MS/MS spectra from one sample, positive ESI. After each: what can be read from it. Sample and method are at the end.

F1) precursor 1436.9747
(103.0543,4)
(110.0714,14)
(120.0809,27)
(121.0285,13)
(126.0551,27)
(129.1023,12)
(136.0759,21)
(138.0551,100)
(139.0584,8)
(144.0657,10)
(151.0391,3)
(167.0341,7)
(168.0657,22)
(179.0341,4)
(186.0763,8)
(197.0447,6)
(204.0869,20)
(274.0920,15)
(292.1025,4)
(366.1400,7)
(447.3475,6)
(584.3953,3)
Fragments with one fitting formula: 168.0657 C8H10NO3+, 144.0657 C6H10NO3+, 138.0551 C7H8NO2+, 136.0759 C8H10NO+, 129.1023 C6H13N2O+, 126.0551 C6H8NO2+, 120.0809 C8H10N+, 110.0714 C5H8N3+. Often a marker: 136.0759 (tyrosine immonium), 120.0809 (phenylalanine immonium); isomers are possible. Retention time: 3218 s.

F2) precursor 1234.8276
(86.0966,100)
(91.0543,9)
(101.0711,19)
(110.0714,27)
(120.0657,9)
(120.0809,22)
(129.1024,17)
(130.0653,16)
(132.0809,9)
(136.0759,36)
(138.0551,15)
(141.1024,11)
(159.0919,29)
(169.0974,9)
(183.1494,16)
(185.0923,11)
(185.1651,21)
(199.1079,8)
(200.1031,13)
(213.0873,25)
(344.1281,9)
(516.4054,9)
Fragments with one fitting formula: 159.0919 C10H11N2+, 136.0759 C8H10NO+, 130.0653 C9H8N+, 129.1024 C6H13N2O+, 120.0809 C8H10N+, 110.0714 C5H8N3+, 101.0711 C4H9N2O+, 86.0966 C5H12N+. Often a marker: 159.0919 (tryptophan immonium), 136.0759 (tyrosine immonium), 130.0653 (indole methylene); isomers are possible. Retention time: 3151 s.

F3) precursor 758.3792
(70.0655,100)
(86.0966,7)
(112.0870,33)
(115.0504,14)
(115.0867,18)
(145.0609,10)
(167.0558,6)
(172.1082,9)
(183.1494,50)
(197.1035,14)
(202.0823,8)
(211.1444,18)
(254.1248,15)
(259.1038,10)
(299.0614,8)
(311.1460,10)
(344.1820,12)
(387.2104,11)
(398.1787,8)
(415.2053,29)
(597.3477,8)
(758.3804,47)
Fragments with one fitting formula: 172.1082 C7H14N3O2+, 145.0609 C5H9N2O3+, 115.0867 C5H11N2O+, 115.0504 C4H7N2O2+, 112.0870 C5H10N3+, 86.0966 C5H12N+, 70.0655 C4H8N+. Often a marker: 70.0655 (proline immonium); isomers are possible. Retention time: 209 s.

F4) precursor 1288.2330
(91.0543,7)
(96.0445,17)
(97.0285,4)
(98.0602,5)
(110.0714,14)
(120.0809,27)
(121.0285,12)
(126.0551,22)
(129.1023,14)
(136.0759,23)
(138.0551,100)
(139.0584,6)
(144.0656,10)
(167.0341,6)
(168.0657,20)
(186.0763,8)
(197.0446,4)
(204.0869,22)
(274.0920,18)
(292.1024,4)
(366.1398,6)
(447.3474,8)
Fragments with one fitting formula: 168.0657 C8H10NO3+, 138.0551 C7H8NO2+, 136.0759 C8H10NO+, 129.1023 C6H13N2O+, 126.0551 C6H8NO2+, 120.0809 C8H10N+, 110.0714 C5H8N3+, 96.0445 C5H6NO+. Often a marker: 136.0759 (tyrosine immonium), 120.0809 (phenylalanine immonium); isomers are possible. Retention time: 3167 s.

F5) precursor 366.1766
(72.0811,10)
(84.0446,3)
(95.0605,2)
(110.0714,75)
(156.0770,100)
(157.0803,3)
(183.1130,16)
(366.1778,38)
Tentatively CC(C)C(NC(=O)C(N)CCC(=O)O)C(=O)NC(Cc1cnc[nH]1)C(=O)O or a related isomer (C16H25N5O6, [M+H-H2O]+). Estimated probability 0.51. Retention time: 82 s.
Ranked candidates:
  CC(C)C(NC(=O)C(N)CCC(=O)O)C(=O)NC(Cc1cnc[nH]1)C(=O)O as [M+H-H2O]+ 41%
  CC(C)C(NC(=O)C1CCC(=O)N1)C(=O)NC(Cc1cnc[nH]1)C(=O)O as [M+H]+ (in silico) 6%
  none of these 53%

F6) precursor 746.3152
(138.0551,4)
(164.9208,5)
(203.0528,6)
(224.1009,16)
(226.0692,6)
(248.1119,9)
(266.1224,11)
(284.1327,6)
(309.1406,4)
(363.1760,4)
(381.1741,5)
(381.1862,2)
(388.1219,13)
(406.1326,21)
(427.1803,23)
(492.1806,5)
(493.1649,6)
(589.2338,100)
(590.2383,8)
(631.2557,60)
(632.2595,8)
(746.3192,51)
Best ion formula, uncertain: C28H49N7NaO15+. Another ion of the same compound would help confirm this. Estimated probability 0.69. Retention time: 53 s.

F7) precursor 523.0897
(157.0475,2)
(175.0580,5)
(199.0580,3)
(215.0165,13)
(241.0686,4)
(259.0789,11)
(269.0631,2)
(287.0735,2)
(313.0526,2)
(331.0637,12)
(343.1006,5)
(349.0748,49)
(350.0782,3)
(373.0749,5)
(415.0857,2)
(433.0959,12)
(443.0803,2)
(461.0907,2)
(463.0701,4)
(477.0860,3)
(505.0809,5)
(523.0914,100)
Precursor loses H2O to 505.0809. Formula candidates: C23H23O12S+ (score 0.71, explains 97%). If right, neutral C23H22O12S, [M+H]+. Retention time: 79 s.

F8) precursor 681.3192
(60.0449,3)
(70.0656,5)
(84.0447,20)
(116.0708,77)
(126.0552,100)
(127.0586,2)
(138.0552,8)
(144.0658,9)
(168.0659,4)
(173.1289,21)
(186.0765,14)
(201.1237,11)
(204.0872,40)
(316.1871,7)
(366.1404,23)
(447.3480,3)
Ion C28H49N4O15+, likely [M+H]+ of C28H48N4O15; structure open. Estimated probability 0.84. Retention time: 305 s.

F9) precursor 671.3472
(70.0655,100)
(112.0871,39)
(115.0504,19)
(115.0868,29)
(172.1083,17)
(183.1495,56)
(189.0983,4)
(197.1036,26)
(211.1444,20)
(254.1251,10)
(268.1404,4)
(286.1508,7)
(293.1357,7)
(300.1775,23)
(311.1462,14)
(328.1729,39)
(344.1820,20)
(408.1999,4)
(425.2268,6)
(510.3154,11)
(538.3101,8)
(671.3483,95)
Fragments with one fitting formula: 172.1083 C7H14N3O2+, 115.0868 C5H11N2O+, 115.0504 C4H7N2O2+, 112.0871 C5H10N3+, 70.0655 C4H8N+. Often a marker: 70.0655 (proline immonium); isomers are possible. Retention time: 211 s.

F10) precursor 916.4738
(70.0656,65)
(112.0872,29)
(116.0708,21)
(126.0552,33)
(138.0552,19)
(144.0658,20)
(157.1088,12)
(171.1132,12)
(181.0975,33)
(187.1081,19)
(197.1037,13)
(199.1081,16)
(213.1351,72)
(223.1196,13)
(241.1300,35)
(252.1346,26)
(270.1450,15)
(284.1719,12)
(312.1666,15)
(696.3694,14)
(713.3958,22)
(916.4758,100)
Precursor loses C8H13NO5 to 713.3958. Fragments with one fitting formula: 171.1132 C8H15N2O2+, 157.1088 C6H13N4O+, 144.0658 C6H10NO3+, 138.0552 C7H8NO2+, 126.0552 C6H8NO2+, 116.0708 C5H10NO2+, 112.0872 C5H10N3+, 70.0656 C4H8N+. Often a marker: 70.0656 (proline immonium); isomers are possible. Retention time: 238 s.

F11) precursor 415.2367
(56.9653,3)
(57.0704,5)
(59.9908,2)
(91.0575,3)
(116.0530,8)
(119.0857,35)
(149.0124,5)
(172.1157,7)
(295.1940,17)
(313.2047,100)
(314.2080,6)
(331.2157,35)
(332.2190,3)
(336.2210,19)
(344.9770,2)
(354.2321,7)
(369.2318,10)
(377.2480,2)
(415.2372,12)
Precursor loses CH2O2 to 369.2318. Fragments with one fitting formula: 119.0857 C9H11+. Retention time: 3838 s.

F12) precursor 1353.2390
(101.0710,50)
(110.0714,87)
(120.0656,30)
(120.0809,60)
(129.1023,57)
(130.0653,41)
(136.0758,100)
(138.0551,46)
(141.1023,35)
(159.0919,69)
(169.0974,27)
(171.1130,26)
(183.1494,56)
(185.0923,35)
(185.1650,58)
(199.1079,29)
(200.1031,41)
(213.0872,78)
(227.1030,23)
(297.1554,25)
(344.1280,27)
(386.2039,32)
Fragments with one fitting formula: 159.0919 C10H11N2+, 138.0551 C7H8NO2+, 136.0758 C8H10NO+, 130.0653 C9H8N+, 129.1023 C6H13N2O+, 120.0809 C8H10N+, 110.0714 C5H8N3+, 101.0710 C4H9N2O+. Often a marker: 159.0919 (tryptophan immonium), 136.0758 (tyrosine immonium), 130.0653 (indole methylene); isomers are possible. Retention time: 3148 s.

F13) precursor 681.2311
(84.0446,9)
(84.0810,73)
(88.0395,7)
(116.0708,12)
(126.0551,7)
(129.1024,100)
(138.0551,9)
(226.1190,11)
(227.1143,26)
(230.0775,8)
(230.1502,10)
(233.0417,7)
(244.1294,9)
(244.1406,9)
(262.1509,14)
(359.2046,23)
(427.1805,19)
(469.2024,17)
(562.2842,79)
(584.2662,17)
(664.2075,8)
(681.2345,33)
Fragments with one fitting formula: 138.0551 C7H8NO2+, 129.1024 C6H13N2O+, 126.0551 C6H8NO2+, 116.0708 C5H10NO2+, 88.0395 C3H6NO2+, 84.0810 C5H10N+, 84.0446 C4H6NO+. Often a marker: 84.0810 (lysine or pipecolate immonium); isomers are possible. Formula candidates: C23H45N4O15S2+ (score 0.31, explains 97%). Retention time: 55 s.

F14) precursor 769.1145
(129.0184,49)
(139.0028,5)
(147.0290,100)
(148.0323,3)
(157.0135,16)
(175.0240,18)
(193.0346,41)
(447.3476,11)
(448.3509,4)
Fragments with one fitting formula: 157.0135 C6H5O5+, 147.0290 C5H7O5+, 129.0184 C5H5O4+. Retention time: 65 s.

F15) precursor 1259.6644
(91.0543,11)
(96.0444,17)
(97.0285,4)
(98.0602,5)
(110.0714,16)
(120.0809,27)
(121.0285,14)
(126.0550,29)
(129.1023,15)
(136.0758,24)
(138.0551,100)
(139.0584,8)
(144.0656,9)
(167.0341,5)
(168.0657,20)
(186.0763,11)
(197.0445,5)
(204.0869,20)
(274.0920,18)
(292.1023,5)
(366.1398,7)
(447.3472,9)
Fragments with one fitting formula: 168.0657 C8H10NO3+, 138.0551 C7H8NO2+, 136.0758 C8H10NO+, 129.1023 C6H13N2O+, 126.0550 C6H8NO2+, 120.0809 C8H10N+, 110.0714 C5H8N3+, 96.0444 C5H6NO+. Often a marker: 136.0758 (tyrosine immonium), 120.0809 (phenylalanine immonium), 110.0714 (histidine immonium); isomers are possible. Retention time: 3186 s.

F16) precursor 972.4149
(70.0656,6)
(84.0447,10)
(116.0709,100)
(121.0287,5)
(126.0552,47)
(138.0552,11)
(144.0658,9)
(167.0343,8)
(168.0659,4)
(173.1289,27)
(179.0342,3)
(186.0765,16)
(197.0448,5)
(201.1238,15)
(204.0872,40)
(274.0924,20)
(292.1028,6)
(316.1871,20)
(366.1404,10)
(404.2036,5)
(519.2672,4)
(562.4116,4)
Fragments with one fitting formula: 173.1289 C8H17N2O2+, 144.0658 C6H10NO3+, 138.0552 C7H8NO2+, 126.0552 C6H8NO2+, 116.0709 C5H10NO2+, 84.0447 C4H6NO+, 70.0656 C4H8N+. Retention time: 307 s.

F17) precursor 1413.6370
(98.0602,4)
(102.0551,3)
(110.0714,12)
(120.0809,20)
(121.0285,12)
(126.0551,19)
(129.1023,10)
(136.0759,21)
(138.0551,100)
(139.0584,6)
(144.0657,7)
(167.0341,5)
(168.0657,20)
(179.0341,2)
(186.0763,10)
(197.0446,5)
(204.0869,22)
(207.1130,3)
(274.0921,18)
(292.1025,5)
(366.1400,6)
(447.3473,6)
Fragments with one fitting formula: 168.0657 C8H10NO3+, 144.0657 C6H10NO3+, 138.0551 C7H8NO2+, 136.0759 C8H10NO+, 129.1023 C6H13N2O+, 126.0551 C6H8NO2+, 120.0809 C8H10N+, 110.0714 C5H8N3+. Often a marker: 136.0759 (tyrosine immonium), 120.0809 (phenylalanine immonium); isomers are possible. Retention time: 3214 s.

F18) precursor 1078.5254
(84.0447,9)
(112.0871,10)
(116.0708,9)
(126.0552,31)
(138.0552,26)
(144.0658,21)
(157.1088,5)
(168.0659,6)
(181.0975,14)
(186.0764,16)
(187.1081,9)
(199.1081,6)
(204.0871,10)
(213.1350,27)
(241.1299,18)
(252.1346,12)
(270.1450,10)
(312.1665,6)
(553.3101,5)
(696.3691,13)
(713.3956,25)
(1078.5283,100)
Fragments with one fitting formula: 168.0659 C8H10NO3+, 157.1088 C6H13N4O+, 144.0658 C6H10NO3+, 138.0552 C7H8NO2+, 126.0552 C6H8NO2+, 116.0708 C5H10NO2+, 112.0871 C5H10N3+, 84.0447 C4H6NO+. Often a marker: 84.0447 (glutamate or glutamine fragment); isomers are possible. Retention time: 236 s.

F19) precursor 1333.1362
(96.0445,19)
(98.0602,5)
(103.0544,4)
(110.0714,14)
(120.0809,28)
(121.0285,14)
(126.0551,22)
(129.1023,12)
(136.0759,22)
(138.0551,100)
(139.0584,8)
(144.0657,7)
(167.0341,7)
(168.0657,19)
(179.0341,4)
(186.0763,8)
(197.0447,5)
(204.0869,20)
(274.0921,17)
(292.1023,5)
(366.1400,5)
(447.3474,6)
Fragments with one fitting formula: 168.0657 C8H10NO3+, 138.0551 C7H8NO2+, 136.0759 C8H10NO+, 129.1023 C6H13N2O+, 126.0551 C6H8NO2+, 120.0809 C8H10N+, 110.0714 C5H8N3+, 96.0445 C5H6NO+. Often a marker: 136.0759 (tyrosine immonium), 120.0809 (phenylalanine immonium); isomers are possible. Retention time: 3213 s.

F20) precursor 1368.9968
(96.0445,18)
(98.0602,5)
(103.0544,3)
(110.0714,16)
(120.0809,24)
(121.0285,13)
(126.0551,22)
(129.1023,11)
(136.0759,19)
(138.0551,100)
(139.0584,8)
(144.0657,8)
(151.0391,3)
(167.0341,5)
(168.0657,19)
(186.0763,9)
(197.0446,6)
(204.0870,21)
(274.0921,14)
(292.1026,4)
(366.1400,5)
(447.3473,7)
Fragments with one fitting formula: 168.0657 C8H10NO3+, 138.0551 C7H8NO2+, 136.0759 C8H10NO+, 129.1023 C6H13N2O+, 126.0551 C6H8NO2+, 120.0809 C8H10N+, 110.0714 C5H8N3+, 96.0445 C5H6NO+. Often a marker: 136.0759 (tyrosine immonium), 120.0809 (phenylalanine immonium), 110.0714 (histidine immonium); isomers are possible. Retention time: 3190 s.

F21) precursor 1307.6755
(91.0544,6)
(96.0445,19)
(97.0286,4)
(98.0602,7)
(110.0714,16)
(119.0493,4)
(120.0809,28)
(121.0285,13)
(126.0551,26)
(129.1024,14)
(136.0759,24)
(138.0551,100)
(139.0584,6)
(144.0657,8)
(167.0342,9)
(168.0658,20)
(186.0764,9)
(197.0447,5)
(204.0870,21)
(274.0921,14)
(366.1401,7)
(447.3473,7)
Best ion formula, uncertain: C62H103N2O27+. Likely class: Prenol lipids. Estimated probability 0.74. Retention time: 3195 s.

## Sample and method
Organism: Micrurus mosquitensis
Mass spectrometer: Q Exactive
Preparation in this study: Venom analysed by top-down LC-MS/MS on a Q Exactive, either native or after disulfide reduction.
Material: venom
Treatment: native (no reduction)
Study: Micrurus Top-down Venom Proteomics
Tags: Micrurus, Snake Venom, Top-down Proteomics, Top-down Venomics
